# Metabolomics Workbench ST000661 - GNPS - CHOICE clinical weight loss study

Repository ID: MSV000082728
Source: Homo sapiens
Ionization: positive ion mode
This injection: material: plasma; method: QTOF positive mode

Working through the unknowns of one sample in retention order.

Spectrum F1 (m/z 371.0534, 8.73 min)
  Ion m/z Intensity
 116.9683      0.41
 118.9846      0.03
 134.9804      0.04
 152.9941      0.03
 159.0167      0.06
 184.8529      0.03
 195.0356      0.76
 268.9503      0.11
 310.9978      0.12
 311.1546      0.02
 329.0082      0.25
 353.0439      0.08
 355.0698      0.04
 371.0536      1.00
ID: Likely metal adduct ion.

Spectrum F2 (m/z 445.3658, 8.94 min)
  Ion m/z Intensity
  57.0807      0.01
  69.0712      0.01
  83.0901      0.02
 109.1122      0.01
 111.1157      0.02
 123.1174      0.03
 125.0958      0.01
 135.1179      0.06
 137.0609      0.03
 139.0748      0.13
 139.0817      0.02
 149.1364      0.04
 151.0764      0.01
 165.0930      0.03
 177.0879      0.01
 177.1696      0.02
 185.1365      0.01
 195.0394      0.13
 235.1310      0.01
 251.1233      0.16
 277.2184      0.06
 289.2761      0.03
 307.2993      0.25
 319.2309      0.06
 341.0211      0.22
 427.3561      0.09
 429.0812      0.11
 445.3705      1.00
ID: Ion formula probably C29H49O3+.

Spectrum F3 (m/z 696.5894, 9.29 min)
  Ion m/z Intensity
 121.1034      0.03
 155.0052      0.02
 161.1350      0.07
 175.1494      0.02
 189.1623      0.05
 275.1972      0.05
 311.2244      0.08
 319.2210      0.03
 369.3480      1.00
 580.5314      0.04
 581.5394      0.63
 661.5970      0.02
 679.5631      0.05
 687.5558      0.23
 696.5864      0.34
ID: Ion formula probably C45H78NO4+.

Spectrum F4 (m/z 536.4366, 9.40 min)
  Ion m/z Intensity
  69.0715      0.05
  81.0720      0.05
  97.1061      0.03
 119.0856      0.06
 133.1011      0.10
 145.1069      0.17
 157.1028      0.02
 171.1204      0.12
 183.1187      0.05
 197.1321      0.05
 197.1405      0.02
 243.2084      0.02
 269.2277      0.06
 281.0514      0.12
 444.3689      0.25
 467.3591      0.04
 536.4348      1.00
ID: Small ions: 133.1011 C10H13+, 119.0856 C9H11+. Formula: undetermined. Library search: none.

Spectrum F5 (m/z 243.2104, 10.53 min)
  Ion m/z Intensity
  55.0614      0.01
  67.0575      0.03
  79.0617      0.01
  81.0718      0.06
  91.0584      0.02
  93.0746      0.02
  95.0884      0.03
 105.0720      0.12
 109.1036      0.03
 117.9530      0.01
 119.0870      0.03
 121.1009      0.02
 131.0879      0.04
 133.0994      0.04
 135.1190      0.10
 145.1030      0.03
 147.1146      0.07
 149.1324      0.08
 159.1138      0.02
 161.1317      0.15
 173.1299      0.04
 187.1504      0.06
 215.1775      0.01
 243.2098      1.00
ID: The ion is C18H27+. A better scan would help confirm this.

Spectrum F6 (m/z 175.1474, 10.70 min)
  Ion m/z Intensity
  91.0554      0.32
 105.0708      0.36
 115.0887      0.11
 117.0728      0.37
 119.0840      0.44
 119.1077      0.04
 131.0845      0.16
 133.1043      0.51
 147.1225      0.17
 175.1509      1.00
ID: Small ions: 105.0708 C8H9+. Formula: undetermined. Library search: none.

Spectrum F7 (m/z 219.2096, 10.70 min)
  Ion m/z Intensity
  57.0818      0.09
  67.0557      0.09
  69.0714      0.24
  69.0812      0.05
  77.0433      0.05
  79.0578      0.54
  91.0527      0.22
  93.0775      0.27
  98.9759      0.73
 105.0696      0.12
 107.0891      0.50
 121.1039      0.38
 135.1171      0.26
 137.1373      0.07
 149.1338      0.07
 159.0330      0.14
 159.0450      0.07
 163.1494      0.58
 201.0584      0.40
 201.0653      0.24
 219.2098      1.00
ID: Ion formula probably C16H27+. A better scan would help confirm this. Some main peaks are unassigned, so the spectrum may be mixed.

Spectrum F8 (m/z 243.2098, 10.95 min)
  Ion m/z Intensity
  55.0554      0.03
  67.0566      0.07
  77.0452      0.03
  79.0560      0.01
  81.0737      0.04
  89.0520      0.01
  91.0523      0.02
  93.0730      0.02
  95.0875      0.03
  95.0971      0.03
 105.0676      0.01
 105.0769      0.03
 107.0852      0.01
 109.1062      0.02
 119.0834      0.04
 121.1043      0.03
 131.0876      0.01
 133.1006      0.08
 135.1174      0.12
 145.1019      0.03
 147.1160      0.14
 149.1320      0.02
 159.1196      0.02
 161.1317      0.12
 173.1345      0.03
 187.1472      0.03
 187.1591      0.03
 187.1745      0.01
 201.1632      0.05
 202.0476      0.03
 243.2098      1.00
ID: Ion formula probably C18H27+. A better scan would help confirm this.
